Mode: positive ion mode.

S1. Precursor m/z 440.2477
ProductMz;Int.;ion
84.0810;2432;C5H10N+
110.0710;6455;C5H8N3+
115.0853;2405;
120.0789;3357;
127.0872;2008;C6H11N2O+
129.1017;10000;C6H13N2O+
136.0759;2035;C8H10NO+
141.1000;2969;
147.0753;2747;
183.1110;2236;
183.1482;3379;C10H19N2O+
200.1389;2654;C9H18N3O2+
211.1418;3325;
217.1320;3330;
226.1176;2008;C10H16N3O3+
226.1536;2659;
244.1291;3713;C10H18N3O4+ (C10H16N2O2 lost)
244.1636;3560;C11H22N3O3+ (C9H12N2O3 lost)
Best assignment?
C20H34N5O6+; most likely C20H33N5O6 as [M+H]+. No structure assigned. This scan alone may not settle the call. Confidence 0.84. RT = 3.2 min.
Structure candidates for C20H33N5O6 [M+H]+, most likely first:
- CCC(C)C(NC(=O)C1CCCN1C(=O)C1CCCN1C(=O)C(N)CC(N)=O)C(=O)O (in silico): 0.07
- CC(C)CC(NC(=O)C1CCCN1C(=O)C1CCCN1C(=O)C(N)CC(N)=O)C(=O)O (in silico): 0.05
- something else: 0.88

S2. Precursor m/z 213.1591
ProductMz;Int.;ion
98.0600;6108;C5H8NO+ (C6H13NO lost)
99.0639;801;
110.0603;1302;C6H8NO+ (C5H13NO lost)
114.0910;3704;C6H12NO+ (C5H9NO lost)
115.0949;658;
127.0858;870;C6H11N2O+ (C5H10O lost)
138.1275;7959;C9H16N+ (C2H5NO2 lost)
139.1309;1168;
153.0658;1949;
154.0728;6294;
155.0762;1240;
155.1534;1768;C9H19N2+ (C2H2O2 lost)
167.1542;688;C10H19N2+ (CH2O2 lost)
183.1479;3657;C10H19N2O+ (CH2O lost)
184.1510;1151;
194.1152;997;
195.0901;974;
211.1438;10000;
Which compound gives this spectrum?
C11H21N2O2+; most likely C11H20N2O2 as [M+H]+. No structure assigned. Confidence 0.78. RT = 3.1 min

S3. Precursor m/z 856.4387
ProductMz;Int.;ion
155.0811;499;C7H11N2O2+
186.1233;803;
214.1177;533;
284.1238;5645;
285.1261;575;
369.2118;1597;
397.2073;4880;
398.2098;803;
468.2801;558;
496.2747;2191;
497.2335;467;
497.2775;510;
610.3175;1048;
643.3286;10000;
644.3303;2413;
645.3333;546;
709.3839;727;
856.4386;2507;C37H62N9O14+ (precursor)
Identity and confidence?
C37H62N9O14+; most likely C37H61N9O14 as [M+H]+. No structure assigned. Class: Carboxylic acids and derivatives. Confidence 0.85. RT = 3.1 min.
Structure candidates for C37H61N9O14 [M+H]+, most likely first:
- CCC(C)C(NC(=O)C(CCC(=O)O)NC(=O)CNC(=O)C1CCCN1C(=O)C(NC(=O)C(N)CC(N)=O)C(C)C)C(=O)NC(C(=O)NC(CCC(=O)O)C(=O)O)C(C)C (in silico): 0.07
- CC(C)CC(NC(=O)C(CCC(=O)O)NC(=O)CNC(=O)C1CCCN1C(=O)C(NC(=O)C(N)CC(N)=O)C(C)C)C(=O)NC(C(=O)NC(CCC(=O)O)C(=O)O)C(C)C (in silico): 0.04
- something else: 0.89

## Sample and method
Source given for the study: environmental samples
Acquired on: maXis
Preparation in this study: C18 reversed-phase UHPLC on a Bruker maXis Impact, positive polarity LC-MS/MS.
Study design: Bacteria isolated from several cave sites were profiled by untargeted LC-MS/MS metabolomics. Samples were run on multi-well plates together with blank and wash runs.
Material: bacterial isolate
Setting: cave
Dataset: Cave Bacteria Metabolic Profiling
MassIVE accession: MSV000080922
